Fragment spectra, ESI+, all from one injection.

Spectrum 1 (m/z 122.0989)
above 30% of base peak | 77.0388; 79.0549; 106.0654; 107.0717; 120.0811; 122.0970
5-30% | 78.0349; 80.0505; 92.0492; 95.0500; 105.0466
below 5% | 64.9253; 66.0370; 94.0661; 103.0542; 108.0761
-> Likely formula C8H11N ([M+H]+, ion C8H12N+). Elutes at 12.1 min.
Peak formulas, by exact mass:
  77.0388 = C6H5+
  78.0349 = C5H4N+
  79.0549 = C6H7+
  80.0505 = C5H6N+
  92.0492 = C6H6N+
  106.0654 = C7H8N+
  122.0970 = C8H12N+ precursor
Chance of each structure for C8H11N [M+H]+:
  25% 2,4,6-Trimethylpyridine, Cc1cc(C)nc(C)c1
  7% 2,4-Dimethylaniline, Cc1ccc(N)c(C)c1
  4% N,N-Dimethylaniline, CN(C)c1ccccc1
  64% something else

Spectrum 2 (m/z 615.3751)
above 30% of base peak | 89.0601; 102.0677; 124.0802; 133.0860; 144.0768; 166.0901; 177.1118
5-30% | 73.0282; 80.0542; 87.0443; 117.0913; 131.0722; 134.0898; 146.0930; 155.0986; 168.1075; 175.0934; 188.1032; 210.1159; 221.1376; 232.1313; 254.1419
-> Likely formula C32H54O11 ([M+H]+, ion C32H55O11+). Likely class: Steroids and steroid derivatives. A better scan would help confirm this. Elutes at 4.7 min.
Peak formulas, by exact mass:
  73.0282 = C3H5O2+
  87.0443 = C4H7O2+
  89.0601 = C4H9O2+
  117.0913 = C6H13O2+
  221.1376 = C10H21O5+

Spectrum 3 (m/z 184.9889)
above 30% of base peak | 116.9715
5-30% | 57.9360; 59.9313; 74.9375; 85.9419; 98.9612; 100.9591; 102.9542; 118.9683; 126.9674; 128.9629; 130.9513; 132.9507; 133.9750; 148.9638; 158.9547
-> Likely inorganic or metal-containing ion. Elutes at 10.5 min.

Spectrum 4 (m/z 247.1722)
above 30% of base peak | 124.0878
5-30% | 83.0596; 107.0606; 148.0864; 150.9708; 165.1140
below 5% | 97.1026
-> Best ion formula, uncertain: C16H23O2+. Elutes at 8.2 min.

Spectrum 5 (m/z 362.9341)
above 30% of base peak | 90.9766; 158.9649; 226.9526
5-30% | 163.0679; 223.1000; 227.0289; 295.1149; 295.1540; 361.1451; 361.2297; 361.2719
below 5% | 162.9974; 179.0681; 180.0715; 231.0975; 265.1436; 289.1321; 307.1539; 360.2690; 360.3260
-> Likely inorganic or metal-containing ion. Elutes at 11.9 min.

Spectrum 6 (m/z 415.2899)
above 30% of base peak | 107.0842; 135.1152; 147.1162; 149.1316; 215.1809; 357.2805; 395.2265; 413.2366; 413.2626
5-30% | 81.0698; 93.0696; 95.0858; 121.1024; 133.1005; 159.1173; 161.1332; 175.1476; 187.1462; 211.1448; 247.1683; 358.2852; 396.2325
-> Best ion formula, uncertain: C26H39O4+. Possibly formed in the source. Elutes at 6.0 min.
Peak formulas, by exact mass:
  81.0698 = C6H9+
  93.0696 = C7H9+
  95.0858 = C7H11+
  107.0842 = C8H11+
  121.1024 = C9H13+
  135.1152 = C10H15+
  147.1162 = C11H15+
  149.1316 = C11H17+
  159.1173 = C12H15+
  161.1332 = C12H17+
  175.1476 = C13H19+
  187.1462 = C14H19+
  211.1448 = C16H19+
  247.1683 = C16H23O2+
  357.2805 = C24H37O2+

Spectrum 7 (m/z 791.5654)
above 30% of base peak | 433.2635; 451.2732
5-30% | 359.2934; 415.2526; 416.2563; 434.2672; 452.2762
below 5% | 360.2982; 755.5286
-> Ion formula C48H80KO6+; adduct and structure open. Another ion of the same compound would help confirm this. Much of the strong signal is not assigned to this ion. Elutes at 6.9 min.

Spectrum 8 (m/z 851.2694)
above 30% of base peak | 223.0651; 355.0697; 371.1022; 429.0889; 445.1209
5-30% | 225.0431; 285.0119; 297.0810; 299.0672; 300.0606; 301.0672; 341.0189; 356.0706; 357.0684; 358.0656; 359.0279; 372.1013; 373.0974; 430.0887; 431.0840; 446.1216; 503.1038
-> Likely siloxane background ion. Elutes at 10.4 min.

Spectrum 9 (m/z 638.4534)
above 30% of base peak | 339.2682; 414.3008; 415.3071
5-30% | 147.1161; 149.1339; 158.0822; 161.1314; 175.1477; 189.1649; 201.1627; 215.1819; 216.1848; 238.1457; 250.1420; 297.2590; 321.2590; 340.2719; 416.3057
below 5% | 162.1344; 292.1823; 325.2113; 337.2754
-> Likely formula C39H59NO6 ([M+H]+, ion C39H60NO6+). Elutes at 8.2 min.
Peak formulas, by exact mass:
  147.1161 = C11H15+
  158.0822 = C7H12NO3+
  161.1314 = C12H17+
  175.1477 = C13H19+
  189.1649 = C14H21+
  201.1627 = C15H21+
  250.1420 = C14H20NO3+
  297.2590 = C22H33+
  325.2113 = C22H29O2+
  339.2682 = C24H35O+
  414.3008 = C26H40NO3+
Chance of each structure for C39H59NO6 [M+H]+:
  14% CC(C)Cc1ccc(C(C)C(=O)OC2CCC3(C)C(C2)CC(O)C2C3CCC3(C)C(C(C)CCC(=O)NCC(=O)O)CCC23)cc1 (in silico)
  4% CC(C)Cc1ccc(C(C)C(=O)OC2CC3CC(O)CCC3(C)C3CCC4(C)C(C(C)CCC(=O)NCC(=O)O)CCC4C23)cc1 (in silico)
  82% something else

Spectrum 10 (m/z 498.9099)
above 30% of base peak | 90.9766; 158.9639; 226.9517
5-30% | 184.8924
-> Likely inorganic or metal-containing ion. Elutes at 12.1 min.

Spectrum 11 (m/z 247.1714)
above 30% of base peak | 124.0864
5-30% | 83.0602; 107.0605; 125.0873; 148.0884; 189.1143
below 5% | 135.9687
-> Best ion formula, uncertain: C16H23O2+. Elutes at 11.4 min.

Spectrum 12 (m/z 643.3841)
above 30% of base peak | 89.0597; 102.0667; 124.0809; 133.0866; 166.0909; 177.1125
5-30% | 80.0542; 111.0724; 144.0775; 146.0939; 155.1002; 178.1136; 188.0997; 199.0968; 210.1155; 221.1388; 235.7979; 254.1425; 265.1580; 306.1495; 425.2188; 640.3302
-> Best ion formula, uncertain: C30H59O14+. Elutes at 5.3 min.
Peak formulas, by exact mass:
  89.0597 = C4H9O2+
  199.0968 = C10H15O4+
  221.1388 = C10H21O5+
  265.1580 = C19H21O+
Chance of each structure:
  30% HO-PEG15-OH, OCCOCCOCCOCCOCCOCCOCCOCCOCCOCCOCCOCCOCCOCCOCCO as [M+H-2H2O]+
  7% CCCCOCCOCCOCCOCCOCCOCCOCCOCCOCCOCCOC(=O)CCCCC(=O)O as [M+H]+
  5% CCOC(=O)CCOCCOCCOCCOCCOCCOCCOCCOCCOCCOCCC(=O)OC(C)(C)C as [M+H]+
  3% CCOC(=O)CCOCCOCCOCCOCCOCCOCCOCCOCCOCCOCCOC1CCCCO1 as [M+H]+
  55% something else

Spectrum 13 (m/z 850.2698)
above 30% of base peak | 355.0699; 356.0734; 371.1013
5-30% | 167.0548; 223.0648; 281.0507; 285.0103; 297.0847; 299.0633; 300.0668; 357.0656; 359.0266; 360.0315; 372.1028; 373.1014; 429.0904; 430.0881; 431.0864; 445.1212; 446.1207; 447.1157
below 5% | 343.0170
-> Likely siloxane background ion. Elutes at 10.4 min.

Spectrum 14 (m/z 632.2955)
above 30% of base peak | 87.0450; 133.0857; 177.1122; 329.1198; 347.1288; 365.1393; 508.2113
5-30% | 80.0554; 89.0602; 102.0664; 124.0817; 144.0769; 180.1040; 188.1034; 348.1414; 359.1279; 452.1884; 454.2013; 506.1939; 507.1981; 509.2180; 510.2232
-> Best ion formula, uncertain: C35H42N3O8+. Elutes at 5.3 min.
Peak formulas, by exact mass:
  87.0450 = C4H7O2+
  102.0664 = C3H8N3O+
  329.1198 = C15H21O8+
  359.1279 = C23H19O4+
  452.1884 = C29H26NO4+
  454.2013 = C29H28NO4+
  507.1981 = C29H31O8+
  508.2113 = C32H30NO5+
  509.2180 = C29H33O8+
Chance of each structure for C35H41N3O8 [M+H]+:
  25% COc1ccc(CNC2CCCCC2)cc1-c1ccc(O)c2c1CC1CC3C(N(C)C)C(=O)C(C(N)=O)=C(O)C3(O)C(=O)C1=C2O
  75% something else

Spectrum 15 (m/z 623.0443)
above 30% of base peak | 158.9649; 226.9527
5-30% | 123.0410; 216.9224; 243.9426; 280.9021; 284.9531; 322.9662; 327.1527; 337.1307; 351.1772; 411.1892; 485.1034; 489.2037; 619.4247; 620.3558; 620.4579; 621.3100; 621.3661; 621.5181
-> Likely inorganic or metal-containing ion. A better scan would help confirm this. Elutes at 11.8 min.

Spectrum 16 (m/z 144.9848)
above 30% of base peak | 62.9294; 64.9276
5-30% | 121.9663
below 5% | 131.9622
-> Likely inorganic or metal-containing ion. Elutes at 12.1 min.

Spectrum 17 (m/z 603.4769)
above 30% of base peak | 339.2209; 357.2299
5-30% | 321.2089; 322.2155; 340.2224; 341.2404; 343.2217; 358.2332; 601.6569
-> Best ion formula, uncertain: C36H68KO4+. Another ion of the same compound would help confirm this. Much of the strong signal is not assigned to this ion. Elutes at 8.5 min.

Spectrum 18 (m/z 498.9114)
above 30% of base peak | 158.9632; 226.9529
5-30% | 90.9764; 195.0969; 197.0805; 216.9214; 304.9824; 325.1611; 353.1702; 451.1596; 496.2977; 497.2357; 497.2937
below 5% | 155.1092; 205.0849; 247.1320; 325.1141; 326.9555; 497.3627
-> Likely inorganic or metal-containing ion. A better scan would help confirm this. Elutes at 11.6 min.

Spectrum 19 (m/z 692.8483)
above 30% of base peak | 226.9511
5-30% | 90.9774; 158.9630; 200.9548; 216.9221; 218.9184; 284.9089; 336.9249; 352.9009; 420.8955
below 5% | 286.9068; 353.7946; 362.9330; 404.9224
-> Likely inorganic or metal-containing ion. Elutes at 12.1 min.

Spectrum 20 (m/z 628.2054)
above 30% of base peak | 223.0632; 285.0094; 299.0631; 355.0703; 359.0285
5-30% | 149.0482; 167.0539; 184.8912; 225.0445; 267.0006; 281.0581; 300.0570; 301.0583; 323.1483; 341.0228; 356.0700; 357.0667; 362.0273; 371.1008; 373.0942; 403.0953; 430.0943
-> Likely siloxane background ion. Elutes at 9.0 min.

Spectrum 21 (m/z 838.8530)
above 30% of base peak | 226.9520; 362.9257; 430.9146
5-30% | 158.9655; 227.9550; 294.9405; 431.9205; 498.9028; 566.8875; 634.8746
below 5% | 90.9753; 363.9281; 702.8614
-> Likely salt cluster ion: C12H8O20F6Na11+. Elutes at 12.1 min.

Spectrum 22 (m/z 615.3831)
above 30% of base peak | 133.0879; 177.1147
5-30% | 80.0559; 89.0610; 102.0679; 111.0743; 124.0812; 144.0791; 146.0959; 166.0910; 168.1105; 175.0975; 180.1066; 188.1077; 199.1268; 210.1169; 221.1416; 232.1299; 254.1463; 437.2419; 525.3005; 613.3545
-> Best ion formula, uncertain: C32H55O11+. A better scan would help confirm this. Much of the strong signal is not assigned to this ion. Elutes at 4.7 min.

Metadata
Organism or sample type: Homo sapiens
MS platform: maXis
Preparation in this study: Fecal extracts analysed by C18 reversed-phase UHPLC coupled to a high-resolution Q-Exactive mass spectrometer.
Clinical group: ulcerative colitis
Material: feces
Data set: IBD Severity Part 2 Human Samples
